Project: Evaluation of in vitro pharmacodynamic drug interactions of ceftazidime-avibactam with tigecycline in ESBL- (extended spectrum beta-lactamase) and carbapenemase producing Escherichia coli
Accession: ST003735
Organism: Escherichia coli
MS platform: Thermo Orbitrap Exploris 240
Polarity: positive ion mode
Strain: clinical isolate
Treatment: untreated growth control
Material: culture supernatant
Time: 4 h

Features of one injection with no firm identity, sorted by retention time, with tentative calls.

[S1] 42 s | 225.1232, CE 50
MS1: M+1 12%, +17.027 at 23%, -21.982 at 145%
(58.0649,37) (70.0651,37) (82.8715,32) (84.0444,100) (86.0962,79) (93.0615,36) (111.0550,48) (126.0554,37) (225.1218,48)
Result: Best ion formula, uncertain: C11H17N2O3+.

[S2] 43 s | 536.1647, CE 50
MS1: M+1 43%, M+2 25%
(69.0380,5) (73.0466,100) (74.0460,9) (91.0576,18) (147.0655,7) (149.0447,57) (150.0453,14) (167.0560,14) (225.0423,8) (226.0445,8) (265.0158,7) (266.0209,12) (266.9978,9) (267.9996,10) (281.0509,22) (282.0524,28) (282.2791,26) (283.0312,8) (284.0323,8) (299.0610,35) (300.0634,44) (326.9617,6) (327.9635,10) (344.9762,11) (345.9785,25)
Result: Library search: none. No confident formula. By mass alone: 167.0560 C6H7N4O2+, 149.0447 C5H9O5+.

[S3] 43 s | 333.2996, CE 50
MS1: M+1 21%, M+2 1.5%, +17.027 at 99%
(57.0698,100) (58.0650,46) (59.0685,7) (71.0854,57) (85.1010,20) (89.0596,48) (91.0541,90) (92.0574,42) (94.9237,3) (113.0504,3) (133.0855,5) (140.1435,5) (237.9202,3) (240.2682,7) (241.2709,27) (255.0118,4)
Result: Tentatively 2-[2-(2-tridecoxyethoxy)ethoxy]ethanol, CCCCCCCCCCCCCOCCOCCOCCO or a related isomer (C19H40O4, [M+H]+).
Possible structures for C19H40O4 [M+H]+ (probability): 0.55 2-[2-(2-tridecoxyethoxy)ethoxy]ethanol, CCCCCCCCCCCCCOCCOCCOCCO; 0.06 2-[2-[2-(11-methyldodecoxy)ethoxy]ethoxy]ethanol, CC(C)CCCCCCCCCCOCCOCCOCCO; 0.39 other

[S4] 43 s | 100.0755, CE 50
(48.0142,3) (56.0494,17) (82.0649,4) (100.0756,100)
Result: The ion is C5H10NO+.
Possible structures for C5H11NO2 [M+H-H2O]+ (probability): 0.30 5-aminopentanoate, NCCCCC(=O)O; 0.70 other

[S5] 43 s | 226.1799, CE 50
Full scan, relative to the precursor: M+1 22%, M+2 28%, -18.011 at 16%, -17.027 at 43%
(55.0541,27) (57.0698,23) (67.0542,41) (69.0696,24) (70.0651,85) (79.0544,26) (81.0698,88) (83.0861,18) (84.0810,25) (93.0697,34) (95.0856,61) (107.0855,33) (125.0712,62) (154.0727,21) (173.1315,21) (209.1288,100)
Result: Best ion formula, uncertain: C13H24NO2+.

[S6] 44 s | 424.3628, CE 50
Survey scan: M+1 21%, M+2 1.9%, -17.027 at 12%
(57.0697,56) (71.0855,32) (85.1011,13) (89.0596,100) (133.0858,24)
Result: Likely Laureth-5, CCCCCCCCCCCCOCCOCCOCCOCCOCCO or a close isomer (C22H46O6, [M+NH4]+). Likely class: Organooxygen compounds.
Possible structures for C22H46O6 [M+NH4]+ (probability): 0.73 Laureth-5, CCCCCCCCCCCCOCCOCCOCCOCCOCCO; 0.27 other

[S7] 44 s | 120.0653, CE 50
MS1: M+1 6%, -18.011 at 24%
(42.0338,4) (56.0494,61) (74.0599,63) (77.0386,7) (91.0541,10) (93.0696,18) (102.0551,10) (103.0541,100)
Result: The ion is C4H10NO3+. Likely class: Carboxylic acids and derivatives.

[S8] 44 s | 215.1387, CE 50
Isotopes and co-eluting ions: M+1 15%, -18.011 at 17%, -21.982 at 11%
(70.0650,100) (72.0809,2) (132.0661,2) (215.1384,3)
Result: Likely H-Pro-Val-OH, CC(C)C(NC(=O)C1CCCN1)C(=O)O or a close isomer (C10H18N2O3, [M+H]+). Likely class: Carboxylic acids and derivatives.
Possible structures for C10H18N2O3 [M+H]+ (probability): 0.78 H-Pro-Val-OH, CC(C)C(NC(=O)C1CCCN1)C(=O)O; 0.22 other

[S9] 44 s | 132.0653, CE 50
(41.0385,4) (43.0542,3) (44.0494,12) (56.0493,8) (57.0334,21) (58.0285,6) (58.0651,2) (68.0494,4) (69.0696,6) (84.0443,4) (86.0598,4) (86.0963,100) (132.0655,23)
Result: The ion is C5H10NO3+. Much of the strong signal is not assigned to this ion. The spectrum may be mixed.

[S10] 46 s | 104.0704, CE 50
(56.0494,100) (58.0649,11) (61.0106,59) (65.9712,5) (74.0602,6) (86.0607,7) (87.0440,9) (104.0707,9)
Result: Likely formula C4H9NO2 ([M+H]+, ion C4H10NO2+).
Possible structures for C4H9NO2 [M+H]+ (probability): 0.11 (3-aminooxetan-3-yl)methanol, NC1(CO)COC1; 0.89 other

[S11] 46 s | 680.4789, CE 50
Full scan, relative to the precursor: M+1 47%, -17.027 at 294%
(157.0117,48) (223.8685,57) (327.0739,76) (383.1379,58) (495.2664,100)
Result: The ion is C42H67NO4P+. This ion alone may not settle the call. Much of the strong signal is not assigned to this ion.

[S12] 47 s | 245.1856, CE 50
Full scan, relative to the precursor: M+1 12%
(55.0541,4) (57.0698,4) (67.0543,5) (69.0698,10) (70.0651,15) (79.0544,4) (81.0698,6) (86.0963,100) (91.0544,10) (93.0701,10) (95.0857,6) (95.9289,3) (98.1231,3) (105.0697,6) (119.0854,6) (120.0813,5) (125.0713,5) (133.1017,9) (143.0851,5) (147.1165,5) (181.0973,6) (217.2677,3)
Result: Tentatively H-Leu-Ile-OH, CCC(C)C(NC(=O)C(N)CC(C)C)C(=O)O or a related isomer (C12H24N2O3, [M+H]+).

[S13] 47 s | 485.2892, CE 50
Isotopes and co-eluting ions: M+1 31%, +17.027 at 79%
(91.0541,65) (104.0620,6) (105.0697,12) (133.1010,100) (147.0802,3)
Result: Likely CCCc1ccc(C2OC(C(O)CO)C3OC(c4ccc(CCC)cc4)OC(CCC)C3O2)cc1 (C29H40O6, [M+H]+). Likely class: Benzene and substituted derivatives.
Possible structures for C29H40O6 [M+H]+ (probability): 0.87 CCCc1ccc(C2OC(C(O)CO)C3OC(c4ccc(CCC)cc4)OC(CCC)C3O2)cc1; 0.13 other

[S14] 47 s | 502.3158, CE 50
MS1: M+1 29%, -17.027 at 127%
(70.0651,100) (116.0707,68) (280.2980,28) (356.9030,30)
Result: Best ion formula, uncertain: C29H44NO6+.
Possible structures for C29H43NO6 [M+H]+ (probability): 0.10 CC(C)(C)OC(=O)N1CCC(C(=O)OC2CCC3(C)C(C2)C(=O)CC2C4CCC(=O)C4(C)CCC23)C1; 0.90 other

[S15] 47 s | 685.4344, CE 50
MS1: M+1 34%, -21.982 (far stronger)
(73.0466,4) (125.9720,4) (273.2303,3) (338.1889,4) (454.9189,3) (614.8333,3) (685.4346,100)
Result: The ion is C42H63NaO4P+. This ion alone may not settle the call.

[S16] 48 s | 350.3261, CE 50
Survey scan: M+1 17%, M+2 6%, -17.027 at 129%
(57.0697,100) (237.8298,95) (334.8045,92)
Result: Best ion formula, uncertain: C19H44NO4+. This ion alone may not settle the call.

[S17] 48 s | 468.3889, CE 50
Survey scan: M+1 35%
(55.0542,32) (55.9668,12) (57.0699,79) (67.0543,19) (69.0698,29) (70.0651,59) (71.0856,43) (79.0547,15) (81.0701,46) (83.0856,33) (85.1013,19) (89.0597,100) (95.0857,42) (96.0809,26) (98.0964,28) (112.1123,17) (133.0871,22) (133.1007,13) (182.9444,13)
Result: The ion is C24H54NO7+. A better scan would help confirm this.

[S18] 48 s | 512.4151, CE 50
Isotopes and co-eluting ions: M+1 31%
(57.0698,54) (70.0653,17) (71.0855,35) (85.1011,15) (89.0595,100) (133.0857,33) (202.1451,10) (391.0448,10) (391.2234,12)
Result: Tentatively Dodecylheptaglycol, CCCCCCCCCCCCOCCOCCOCCOCCOCCOCCOCCO or a related isomer (C26H54O8, [M+NH4]+). Likely class: Organooxygen compounds.
Possible structures for C26H54O8 [M+NH4]+ (probability): 0.50 Dodecylheptaglycol, CCCCCCCCCCCCOCCOCCOCCOCCOCCOCCOCCO; 0.50 other

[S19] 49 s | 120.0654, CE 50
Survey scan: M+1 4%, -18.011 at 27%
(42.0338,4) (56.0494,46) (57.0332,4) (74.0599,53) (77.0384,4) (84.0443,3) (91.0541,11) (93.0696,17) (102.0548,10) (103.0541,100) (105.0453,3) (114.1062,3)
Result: The ion is C4H10NO3+.
